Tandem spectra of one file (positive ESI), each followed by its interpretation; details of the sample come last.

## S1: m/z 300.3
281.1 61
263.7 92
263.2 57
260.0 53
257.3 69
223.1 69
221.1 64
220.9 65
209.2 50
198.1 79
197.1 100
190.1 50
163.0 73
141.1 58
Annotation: Best ion formula, uncertain: C18H38NO2+. This scan alone may not settle the call. tR 2.9 min.

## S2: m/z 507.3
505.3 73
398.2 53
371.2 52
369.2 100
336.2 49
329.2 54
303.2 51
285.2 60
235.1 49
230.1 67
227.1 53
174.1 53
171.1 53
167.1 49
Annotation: Best ion formula, uncertain: C26H52O7P+. Another ion of the same compound would help confirm this. tR 6.6 min.

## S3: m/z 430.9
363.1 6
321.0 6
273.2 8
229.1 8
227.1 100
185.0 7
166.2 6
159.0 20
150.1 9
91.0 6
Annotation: Reads as inorganic or metal-containing ion. This scan alone may not settle the call. Confidence 0.58. tR 11.4 min.

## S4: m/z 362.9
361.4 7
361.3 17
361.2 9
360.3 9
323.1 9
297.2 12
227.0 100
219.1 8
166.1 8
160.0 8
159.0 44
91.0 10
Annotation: Reads as inorganic or metal-containing ion. This scan alone may not settle the call. Confidence 0.66. tR 12.4 min.

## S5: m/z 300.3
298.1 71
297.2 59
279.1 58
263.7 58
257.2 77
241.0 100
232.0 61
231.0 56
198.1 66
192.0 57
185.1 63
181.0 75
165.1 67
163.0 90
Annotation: Best ion formula, uncertain: C18H38NO2+. This scan alone may not settle the call. tR 2.9 min.

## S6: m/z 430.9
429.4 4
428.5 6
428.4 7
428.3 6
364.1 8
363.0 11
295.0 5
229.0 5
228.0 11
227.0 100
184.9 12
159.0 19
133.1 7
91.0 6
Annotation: Reads as inorganic or metal-containing ion. This scan alone may not settle the call. Confidence 0.52. tR 11.4 min.

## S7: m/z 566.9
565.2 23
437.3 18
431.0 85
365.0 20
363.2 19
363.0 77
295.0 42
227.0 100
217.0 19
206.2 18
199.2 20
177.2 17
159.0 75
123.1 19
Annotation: Reads as inorganic or metal-containing ion. This scan alone may not settle the call. Confidence 0.71. tR 11.3 min.

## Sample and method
Species: Cyanobacteria
Mass spectrometer: maXis
Preparation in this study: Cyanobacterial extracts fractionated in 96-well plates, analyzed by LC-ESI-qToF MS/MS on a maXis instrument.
Method: LC-ESI-qToF MS/MS, maXis
Data set: Cyanobacteria
